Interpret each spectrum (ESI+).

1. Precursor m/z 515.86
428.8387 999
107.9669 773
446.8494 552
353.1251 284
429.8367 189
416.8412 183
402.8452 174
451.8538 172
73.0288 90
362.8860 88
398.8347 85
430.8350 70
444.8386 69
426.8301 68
Likely inorganic or metal-containing ion. tR 694 s.

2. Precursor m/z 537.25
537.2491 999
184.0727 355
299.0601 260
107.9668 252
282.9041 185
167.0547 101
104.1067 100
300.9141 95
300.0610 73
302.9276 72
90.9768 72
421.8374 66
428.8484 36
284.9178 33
Small ions: 104.1067 C5H14NO+. No confident formula. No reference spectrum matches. tR 697 s.

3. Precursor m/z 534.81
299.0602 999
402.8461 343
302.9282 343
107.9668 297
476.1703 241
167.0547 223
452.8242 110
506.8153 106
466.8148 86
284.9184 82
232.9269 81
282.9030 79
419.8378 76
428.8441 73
Likely inorganic or metal-containing ion. tR 698 s.

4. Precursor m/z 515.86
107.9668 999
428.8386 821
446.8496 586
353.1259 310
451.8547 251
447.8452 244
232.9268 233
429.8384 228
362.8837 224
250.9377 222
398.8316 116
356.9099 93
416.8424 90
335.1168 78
Likely inorganic or metal-containing ion. tR 702 s.

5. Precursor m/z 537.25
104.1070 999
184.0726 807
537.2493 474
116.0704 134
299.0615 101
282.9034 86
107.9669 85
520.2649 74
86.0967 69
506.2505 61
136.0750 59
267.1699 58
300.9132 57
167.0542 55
Small ions: 116.0704 C5H10NO2+, 104.1070 C5H14NO+, 86.0967 C5H12N+. No confident formula. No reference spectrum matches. tR 704 s.

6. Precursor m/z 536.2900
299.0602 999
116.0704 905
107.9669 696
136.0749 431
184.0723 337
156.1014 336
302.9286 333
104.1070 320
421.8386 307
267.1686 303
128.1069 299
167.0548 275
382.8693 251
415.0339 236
Small ions: 116.0704 C5H10NO2+, 104.1070 C5H14NO+. No confident formula. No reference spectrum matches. tR 709 s.

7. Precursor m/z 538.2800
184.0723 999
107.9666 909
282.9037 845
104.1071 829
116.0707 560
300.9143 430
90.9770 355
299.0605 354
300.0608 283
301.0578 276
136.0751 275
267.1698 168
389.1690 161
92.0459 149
Small ions: 116.0707 C5H10NO2+, 104.1071 C5H14NO+. No confident formula. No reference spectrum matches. tR 710 s.

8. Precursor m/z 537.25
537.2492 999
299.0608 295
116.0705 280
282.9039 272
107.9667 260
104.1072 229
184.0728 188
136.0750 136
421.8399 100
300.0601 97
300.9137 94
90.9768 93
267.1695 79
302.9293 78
Small ions: 116.0705 C5H10NO2+, 104.1072 C5H14NO+. No confident formula. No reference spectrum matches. tR 710 s.

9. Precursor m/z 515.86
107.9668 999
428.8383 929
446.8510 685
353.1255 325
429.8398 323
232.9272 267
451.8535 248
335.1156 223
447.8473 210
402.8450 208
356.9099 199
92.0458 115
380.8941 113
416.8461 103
Likely inorganic or metal-containing ion. tR 711 s.

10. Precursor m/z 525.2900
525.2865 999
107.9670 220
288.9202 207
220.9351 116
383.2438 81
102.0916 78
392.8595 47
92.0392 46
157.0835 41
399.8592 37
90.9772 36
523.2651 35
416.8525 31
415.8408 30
Small ions: 102.0916 C5H12NO+. No confident formula. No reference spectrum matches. tR 711 s.

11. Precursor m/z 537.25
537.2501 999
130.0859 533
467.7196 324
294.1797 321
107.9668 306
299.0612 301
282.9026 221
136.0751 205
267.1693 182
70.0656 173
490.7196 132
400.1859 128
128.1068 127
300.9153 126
Small ions: 70.0656 C4H8N+. No confident formula. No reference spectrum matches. tR 716 s.

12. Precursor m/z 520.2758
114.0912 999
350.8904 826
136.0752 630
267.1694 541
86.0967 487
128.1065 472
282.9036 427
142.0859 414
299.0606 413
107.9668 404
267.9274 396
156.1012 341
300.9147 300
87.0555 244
Small ions: 87.0555 C3H7N2O+, 86.0967 C5H12N+. No confident formula. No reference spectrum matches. tR 717 s.

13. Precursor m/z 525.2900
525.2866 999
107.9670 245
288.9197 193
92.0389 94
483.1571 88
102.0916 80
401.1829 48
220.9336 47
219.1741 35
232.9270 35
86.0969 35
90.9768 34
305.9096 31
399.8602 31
Small ions: 102.0916 C5H12NO+, 86.0969 C5H12N+. No confident formula. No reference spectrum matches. tR 721 s.

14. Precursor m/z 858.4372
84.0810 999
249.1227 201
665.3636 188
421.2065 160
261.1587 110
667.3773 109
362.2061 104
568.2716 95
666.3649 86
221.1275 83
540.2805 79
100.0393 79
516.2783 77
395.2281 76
Small ions: 100.0393 C4H6NO2+, 84.0810 C5H10N+. No confident formula. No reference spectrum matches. tR 726 s.

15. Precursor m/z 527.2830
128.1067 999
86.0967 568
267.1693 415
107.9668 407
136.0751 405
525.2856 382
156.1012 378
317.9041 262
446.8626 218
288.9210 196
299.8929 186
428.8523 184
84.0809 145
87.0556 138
Small ions: 87.0556 C3H7N2O+, 86.0967 C5H12N+, 84.0809 C5H10N+. No confident formula. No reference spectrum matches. tR 730 s.

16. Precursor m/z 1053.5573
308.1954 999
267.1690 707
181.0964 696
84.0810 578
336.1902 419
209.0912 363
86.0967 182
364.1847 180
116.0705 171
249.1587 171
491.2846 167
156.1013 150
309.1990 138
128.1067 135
Small ions: 116.0705 C5H10NO2+, 86.0967 C5H12N+, 84.0810 C5H10N+. No confident formula. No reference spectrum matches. tR 732 s.

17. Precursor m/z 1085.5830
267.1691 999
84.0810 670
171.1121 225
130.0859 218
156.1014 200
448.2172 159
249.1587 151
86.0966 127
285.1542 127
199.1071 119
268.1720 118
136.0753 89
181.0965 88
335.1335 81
Small ions: 86.0966 C5H12N+, 84.0810 C5H10N+. No confident formula. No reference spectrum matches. tR 733 s.

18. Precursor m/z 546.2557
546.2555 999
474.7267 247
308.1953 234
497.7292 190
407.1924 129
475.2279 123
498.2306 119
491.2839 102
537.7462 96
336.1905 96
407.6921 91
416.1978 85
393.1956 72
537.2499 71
No confident formula. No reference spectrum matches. tR 735 s.

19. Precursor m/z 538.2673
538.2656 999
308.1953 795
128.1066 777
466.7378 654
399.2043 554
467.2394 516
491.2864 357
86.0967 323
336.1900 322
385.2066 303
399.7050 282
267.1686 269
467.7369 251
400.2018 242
Small ions: 86.0967 C5H12N+. No confident formula. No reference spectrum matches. tR 736 s.

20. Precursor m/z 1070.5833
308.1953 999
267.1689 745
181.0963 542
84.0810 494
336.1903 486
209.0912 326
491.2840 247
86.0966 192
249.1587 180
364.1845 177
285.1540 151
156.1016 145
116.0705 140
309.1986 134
Small ions: 116.0705 C5H10NO2+, 86.0966 C5H12N+, 84.0810 C5H10N+. No confident formula. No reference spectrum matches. tR 736 s.

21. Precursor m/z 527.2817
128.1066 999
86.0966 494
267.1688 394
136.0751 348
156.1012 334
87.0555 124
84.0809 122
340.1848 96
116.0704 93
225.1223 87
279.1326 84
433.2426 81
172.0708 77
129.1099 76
Small ions: 116.0704 C5H10NO2+, 87.0555 C3H7N2O+, 86.0966 C5H12N+, 84.0809 C5H10N+. No confident formula. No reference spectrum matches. tR 737 s.

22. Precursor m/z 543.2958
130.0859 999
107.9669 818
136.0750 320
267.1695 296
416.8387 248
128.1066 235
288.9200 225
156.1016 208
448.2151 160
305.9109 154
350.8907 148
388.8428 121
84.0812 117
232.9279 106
Small ions: 84.0812 C5H10N+. No confident formula. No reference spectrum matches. tR 750 s.

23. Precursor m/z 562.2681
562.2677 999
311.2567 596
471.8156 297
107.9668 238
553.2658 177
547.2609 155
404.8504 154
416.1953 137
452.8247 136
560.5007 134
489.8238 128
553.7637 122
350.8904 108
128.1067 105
No confident formula. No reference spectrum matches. tR 753 s.

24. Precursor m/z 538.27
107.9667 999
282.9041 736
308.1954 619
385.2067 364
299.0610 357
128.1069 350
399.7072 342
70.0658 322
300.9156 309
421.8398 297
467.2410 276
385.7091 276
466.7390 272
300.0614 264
Small ions: 70.0658 C4H8N+. No confident formula. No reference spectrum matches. tR 753 s.

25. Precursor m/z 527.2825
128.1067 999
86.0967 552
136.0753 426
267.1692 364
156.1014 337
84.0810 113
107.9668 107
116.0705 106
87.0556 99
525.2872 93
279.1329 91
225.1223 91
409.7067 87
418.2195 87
Small ions: 116.0705 C5H10NO2+, 87.0556 C3H7N2O+, 86.0967 C5H12N+, 84.0810 C5H10N+. No confident formula. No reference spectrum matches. tR 755 s.

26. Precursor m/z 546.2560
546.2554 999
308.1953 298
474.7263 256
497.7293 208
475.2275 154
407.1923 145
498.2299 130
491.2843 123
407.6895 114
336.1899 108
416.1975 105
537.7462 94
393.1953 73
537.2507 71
No confident formula. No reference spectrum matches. tR 757 s.

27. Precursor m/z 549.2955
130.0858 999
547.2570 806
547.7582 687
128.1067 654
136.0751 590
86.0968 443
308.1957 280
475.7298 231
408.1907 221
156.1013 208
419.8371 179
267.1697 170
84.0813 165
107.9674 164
Small ions: 86.0968 C5H12N+, 84.0813 C5H10N+. No confident formula. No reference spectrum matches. tR 758 s.

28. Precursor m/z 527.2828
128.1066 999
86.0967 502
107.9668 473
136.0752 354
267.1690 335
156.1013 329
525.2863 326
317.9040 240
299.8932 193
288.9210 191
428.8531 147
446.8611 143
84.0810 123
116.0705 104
Small ions: 116.0705 C5H10NO2+, 86.0967 C5H12N+, 84.0810 C5H10N+. No confident formula. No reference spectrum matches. tR 761 s.

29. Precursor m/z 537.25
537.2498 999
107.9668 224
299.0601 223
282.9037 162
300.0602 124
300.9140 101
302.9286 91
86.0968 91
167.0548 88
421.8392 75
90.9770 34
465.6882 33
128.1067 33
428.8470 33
Small ions: 86.0968 C5H12N+. No confident formula. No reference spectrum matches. tR 761 s.

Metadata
Species: Nostoc punctiforme
Mass spectrometer: Q Exactive
Preparation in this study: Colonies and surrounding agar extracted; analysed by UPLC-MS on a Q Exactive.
Extract: colony and surrounding agar
Genotype: wild type
Strain: ATCC 29133 (PCC 73102)
Data set: Nostoc punctiforme ATCC 29133
